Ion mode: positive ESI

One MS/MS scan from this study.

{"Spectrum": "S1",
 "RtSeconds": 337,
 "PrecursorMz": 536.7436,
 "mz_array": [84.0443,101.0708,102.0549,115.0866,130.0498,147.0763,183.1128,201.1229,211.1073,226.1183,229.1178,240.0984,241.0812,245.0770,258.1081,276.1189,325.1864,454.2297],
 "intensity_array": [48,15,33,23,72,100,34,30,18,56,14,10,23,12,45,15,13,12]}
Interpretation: Small ions: 147.0763 C5H11N2O3+, 130.0498 C5H8NO3+, 115.0866 C5H11N2O+, 102.0549 C4H8NO2+, 101.0708 C4H9N2O+, 84.0443 C4H6NO+. Often a marker: 84.0443 (glutamate or glutamine fragment); isomers are possible.
